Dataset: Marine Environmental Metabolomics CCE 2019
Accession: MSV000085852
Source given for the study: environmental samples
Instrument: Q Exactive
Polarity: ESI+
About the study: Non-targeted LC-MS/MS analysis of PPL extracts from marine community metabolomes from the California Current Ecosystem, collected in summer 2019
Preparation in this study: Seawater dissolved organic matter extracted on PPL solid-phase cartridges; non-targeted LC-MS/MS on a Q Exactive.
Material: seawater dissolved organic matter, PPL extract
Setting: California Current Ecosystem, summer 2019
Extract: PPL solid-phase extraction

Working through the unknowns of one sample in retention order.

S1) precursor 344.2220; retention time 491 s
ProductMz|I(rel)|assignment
81.0705|0.12|C6H9+
83.0860|0.12|C6H11+
95.0497|0.12|C6H7O+
95.0859|0.13|C7H11+
98.9847|0.26|
105.0703|0.13|C8H9+
107.0858|0.19|C8H11+
109.1012|0.16|C8H13+
119.0860|0.13|C9H11+
121.1016|0.12|
143.0105|0.21|
151.1116|0.21|C10H15O+ loss of C11H15NO2
157.1013|0.12|C12H13+ loss of C9H17NO3
185.0961|0.36|C13H13O+ loss of C8H17NO2
189.1633|0.12|
207.1743|0.28|C14H23O+ loss of C7H7NO2
236.2008|0.61|C15H26NO+ loss of C6H4O2
243.0998|0.12|
244.1031|0.15|
272.1773|0.67|C18H24O2+•
308.1545|1.00|
344.2231|0.48|C21H30NO3+ precursor
Ion formula probably C21H30NO3+. This scan alone may not settle the call.
Structure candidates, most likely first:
  CC1(C)C(=O)C(=NO)CC2(C)C1=CCC1C3CCC(=O)C3(C)CCC12 as [M+H]+ 9%
  Docebenone, CC1=C(C)C(=O)C(CCCCC#CCCCC#CCO)=C(C)C1=O as [M+NH4]+ 5%
  not listed 86%

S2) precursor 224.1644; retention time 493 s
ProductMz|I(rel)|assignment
110.0605|0.02|
136.0757|0.03|
138.0913|0.04|C8H12NO+ loss of C5H10O
148.0757|0.02|
150.0913|0.04|C9H12NO+ loss of C4H10O
152.1070|0.05|C9H14NO+ loss of C4H8O
163.0992|0.04|
164.1069|0.26|C10H14NO+ loss of C3H8O
178.1225|0.05|C11H16NO+ loss of C2H6O
180.1380|0.02|
206.1540|0.79|C13H20NO+ loss of H2O
224.1645|1.00|C13H22NO2+ precursor
Likely formula C13H21NO2 ([M+H]+, ion C13H22NO2+).

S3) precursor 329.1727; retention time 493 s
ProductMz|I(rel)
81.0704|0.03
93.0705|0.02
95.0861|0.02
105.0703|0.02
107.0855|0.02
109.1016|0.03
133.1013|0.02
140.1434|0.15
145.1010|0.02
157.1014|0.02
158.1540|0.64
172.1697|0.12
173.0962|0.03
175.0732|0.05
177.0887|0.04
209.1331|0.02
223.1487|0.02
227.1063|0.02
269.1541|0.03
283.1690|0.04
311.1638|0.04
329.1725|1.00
Low-mass fragments fit 172.1697 C10H22NO+, 158.1540 C9H20NO+, 140.1434 C9H18N+, 109.1016 C8H13+.

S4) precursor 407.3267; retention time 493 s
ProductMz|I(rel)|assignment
81.0705|0.46|C6H9+
93.0704|0.29|C7H9+
95.0497|0.44|C6H7O+
95.0860|0.23|C7H11+
100.0762|1.00|C5H10NO+
105.0703|0.36|C8H9+
107.0859|0.29|C8H11+
119.0857|0.28|C9H11+
133.1012|0.22|
143.0856|0.26|C11H11+
145.1012|0.48|
151.0755|0.26|C9H11O2+
157.1011|0.34|C12H13+
159.1169|0.27|C12H15+
165.0910|0.26|C10H13O2+
168.1383|0.77|C10H18NO+
171.1168|0.35|C13H15+
186.1131|0.28|C9H16NO3+
199.1118|0.27|C14H15O+
203.1414|0.34|
271.2013|0.47|
407.3261|0.48|C24H43N2O3+ precursor
Likely formula C24H42N2O3 ([M+H]+, ion C24H43N2O3+).

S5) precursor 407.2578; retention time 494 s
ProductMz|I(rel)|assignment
81.0705|0.26|C6H9+
93.0704|0.18|C7H9+
95.0498|0.25|C6H7O+
95.0862|0.16|C7H11+
100.0762|0.58|
105.0704|0.21|C8H9+
107.0860|0.22|C8H11+
119.0857|0.23|C9H11+
133.1012|0.16|
143.0858|0.16|C11H11+
145.1013|0.30|
147.0804|0.16|C10H11O+
151.0755|0.19|C9H11O2+
157.1013|0.19|C12H13+
159.1171|0.19|C12H15+
165.0914|0.17|C10H13O2+
168.1384|0.46|
171.1172|0.20|C13H15+
199.1122|0.15|C14H15O+
203.1421|0.20|
271.2018|0.27|
407.2578|1.00|C27H35O3+ precursor
Ion formula probably C27H35O3+.

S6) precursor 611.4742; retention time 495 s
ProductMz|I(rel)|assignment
81.0705|0.06|C6H9+
84.0816|0.06|C5H10N+
86.0970|0.70|C5H12N+
93.0704|0.08|C7H9+
95.0858|0.04|
104.1074|0.19|C5H14NO+
109.1018|0.05|C8H13+
116.0710|0.26|C5H10NO2+
119.0855|0.04|C9H11+
125.0005|0.04|
135.0809|0.03|
184.0733|0.23|C9H12O4+•
185.0775|0.05|
189.1235|0.19|C8H17N2O3+
193.0865|0.04|
310.2740|1.00|
423.3566|0.19|C20H47N4O5+ loss of C13H16O
498.3901|0.31|
539.4413|0.04|
573.5565|0.05|
593.4555|0.03|
611.4734|0.63|C33H63N4O6+ precursor
Likely formula C33H62N4O6 ([M+H]+, ion C33H63N4O6+).

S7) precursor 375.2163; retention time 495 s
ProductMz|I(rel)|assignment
81.0706|0.27|C6H9+
83.0497|0.46|C5H7O+
93.0702|0.27|C7H9+
95.0861|0.29|C7H11+
105.0704|0.26|C8H9+
107.0860|0.27|C8H11+
109.0652|0.24|C7H9O+
125.0601|0.29|C7H9O2+
131.0854|0.26|C10H11+
133.1014|0.28|
135.0809|0.29|C9H11O+
145.1013|0.25|
149.0964|0.25|C10H13O+
157.1012|0.26|C12H13+
159.0807|0.28|C11H11O+
173.0959|0.27|C12H13O+
177.0913|0.26|C11H13O2+ loss of C11H18O3
215.1429|0.35|C15H19O+ loss of C7H12O4
339.1946|0.26|
357.1682|0.43|
357.2065|0.30|C22H29O4+ loss of H2O
375.2162|1.00|C22H31O5+ precursor
Likely formula C22H30O5 ([M+H]+, ion C22H31O5+).

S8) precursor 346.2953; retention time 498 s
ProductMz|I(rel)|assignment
81.0706|0.05|C6H9+
87.0447|0.31|C4H7O2+
89.0604|0.12|
93.0704|0.04|C7H9+
95.0861|0.06|C7H11+
105.0704|0.05|C8H9+
107.0860|0.05|C8H11+
119.0860|0.05|C9H11+
133.1016|0.05|
142.1592|0.63|C9H20N+
145.1016|0.05|
159.1172|0.04|C12H15+ loss of C7H25NO4
202.1800|0.04|C11H24NO2+ loss of C8H16O2
236.1998|0.07|
272.1776|0.12|
274.1758|0.05|
283.1696|0.04|
310.1519|0.07|
311.1617|0.08|
328.1600|0.05|
329.1740|0.17|
346.2959|1.00|C19H40NO4+ precursor
Likely formula C19H39NO4 ([M+H]+, ion C19H40NO4+). Class: Carboxylic acids and derivatives. This scan alone may not settle the call.

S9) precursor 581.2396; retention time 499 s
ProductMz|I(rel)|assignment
81.0704|0.02|
95.0860|0.02|
104.1073|0.03|
184.0739|0.04|
212.1078|0.14|C14H14NO+
238.1107|0.02|
239.1180|0.15|C15H15N2O+
240.1254|0.03|
241.1336|0.31|C15H17N2O+
254.1050|0.17|C15H14N2O2+•
267.1129|1.00|C16H15N2O2+
284.1160|0.06|
285.1235|0.44|C16H17N2O3+
299.1025|0.03|
420.1912|0.02|
581.2339|0.13|
Ion formula probably C33H33N4O6+.

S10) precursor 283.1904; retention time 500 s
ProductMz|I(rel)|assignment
81.0705|0.08|C6H9+
83.0861|0.11|C6H11+
85.0654|0.18|C5H9O+ loss of C11H18O3
95.0859|0.07|C7H11+ loss of C9H16O4
105.0703|0.17|C8H9+ loss of C8H18O4
107.0859|0.11|C8H11+ loss of C8H16O4
119.0858|0.13|C9H11+ loss of C7H16O4
121.1014|0.69|
123.0807|0.11|C8H11O+ loss of C8H16O3
131.0857|0.08|C10H11+ loss of C6H16O4
133.1014|0.09|
135.1170|0.10|C10H15+ loss of C6H12O4
137.0961|0.08|C9H13O+ loss of C7H14O3
145.1013|0.23|
147.1168|1.00|C11H15+ loss of C5H12O4
167.1069|0.11|C10H15O2+ loss of C6H12O2
181.1223|0.11|C11H17O2+ loss of C5H10O2
187.1482|0.14|C14H19+ loss of C2H8O4
205.1587|0.45|C14H21O+ loss of C2H6O3
219.1380|0.11|C14H19O2+ loss of C2H8O2
223.1692|0.71|C14H23O2+ loss of C2H4O2
283.1947|0.08|C16H27O4+ precursor
Likely formula C16H26O4 ([M+H]+, ion C16H27O4+).

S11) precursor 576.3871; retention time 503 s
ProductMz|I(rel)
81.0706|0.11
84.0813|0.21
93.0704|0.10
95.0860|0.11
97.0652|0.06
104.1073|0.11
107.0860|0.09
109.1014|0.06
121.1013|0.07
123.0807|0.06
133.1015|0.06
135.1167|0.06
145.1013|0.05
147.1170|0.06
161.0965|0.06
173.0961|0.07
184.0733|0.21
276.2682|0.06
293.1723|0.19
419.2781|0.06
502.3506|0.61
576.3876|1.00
Low-mass fragments fit 173.0961 C12H13O+, 147.1170 C11H15+, 123.0807 C8H11O+, 109.1014 C8H13+, 107.0860 C8H11+, 104.1073 C5H14NO+, 97.0652 C6H9O+, 95.0860 C7H11+, 93.0704 C7H9+, 84.0813 C5H10N+, 81.0706 C6H9+.

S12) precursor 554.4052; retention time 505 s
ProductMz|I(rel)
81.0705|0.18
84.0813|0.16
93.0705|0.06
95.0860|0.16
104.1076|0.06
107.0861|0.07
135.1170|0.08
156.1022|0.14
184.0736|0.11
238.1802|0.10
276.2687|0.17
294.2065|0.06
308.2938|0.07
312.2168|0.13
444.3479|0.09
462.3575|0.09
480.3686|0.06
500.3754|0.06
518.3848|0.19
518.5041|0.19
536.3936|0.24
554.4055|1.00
Losses from the precursor: 2 H2O to 518.3848, 3 H2O to 500.3754. Low-mass fragments fit 156.1022 C8H14NO2+, 135.1170 C10H15+, 107.0861 C8H11+, 104.1076 C5H14NO+, 95.0860 C7H11+, 93.0705 C7H9+, 84.0813 C5H10N+, 81.0705 C6H9+.

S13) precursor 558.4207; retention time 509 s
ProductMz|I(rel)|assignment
81.0705|0.13|C6H9+
84.0813|0.13|
93.0704|0.12|C7H9+
95.0860|0.10|C7H11+
97.0654|0.08|C6H9O+
99.0807|0.07|C6H11O+
104.1074|0.08|
107.0862|0.11|C8H11+
109.1019|0.07|C8H13+
115.0756|0.14|C6H11O2+
117.0913|1.00|C6H13O2+
121.0651|0.07|C8H9O+
121.1017|0.08|
135.0806|0.10|C9H11O+
135.1167|0.07|C10H15+
171.1172|0.08|C13H15+
175.1328|0.48|C9H19O3+
184.0733|0.17|C9H12O4+•
233.1749|0.16|C12H25O4+
274.2533|0.06|C19H32N+
291.2172|0.07|C15H31O5+
486.4800|0.08|
Tentatively PPG (9), CC(O)COC(C)COC(C)COC(C)COC(C)COC(C)COC(C)COC(C)COC(C)CO (C27H56O10, [M+NH4]+). Class: Organooxygen compounds.
Structure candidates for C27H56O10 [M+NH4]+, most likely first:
  PPG (9), CC(O)COC(C)COC(C)COC(C)COC(C)COC(C)COC(C)COC(C)COC(C)CO 52%
  not listed 48%

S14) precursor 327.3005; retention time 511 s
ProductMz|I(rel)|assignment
81.0705|0.11|C6H9+
83.0610|0.07|C4H7N2+
93.0704|0.08|C7H9+
95.0861|0.05|C7H11+
107.0858|0.04|C8H11+
109.1014|0.06|C8H13+
127.1119|0.05|C8H15O+
128.1435|0.13|C8H18N+ loss of C11H21NO2
130.1592|0.05|C8H20N+ loss of C11H19NO2
133.1013|0.06|
135.1170|0.04|C10H15+ loss of C9H24N2O2
142.1590|0.05|C9H20N+ loss of C10H19NO2
156.1385|0.13|C9H18NO+ loss of C10H21NO
184.1697|0.07|C11H22NO+ loss of C8H17NO
201.1962|0.08|C11H25N2O+ loss of C8H14O
207.1010|0.08|
213.1961|1.00|C12H25N2O+ loss of C7H14O
235.0956|0.04|
245.1541|0.06|
273.1482|0.04|
291.1608|0.06|
327.3004|0.28|C19H39N2O2+ precursor
Likely formula C19H38N2O2 ([M+H]+, ion C19H39N2O2+).

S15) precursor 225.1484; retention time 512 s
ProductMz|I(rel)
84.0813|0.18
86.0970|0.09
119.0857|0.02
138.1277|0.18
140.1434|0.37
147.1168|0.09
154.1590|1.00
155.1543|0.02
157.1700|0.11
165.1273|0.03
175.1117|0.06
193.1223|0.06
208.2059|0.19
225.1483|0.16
Low-mass fragments fit 147.1168 C11H15+, 86.0970 C5H12N+.
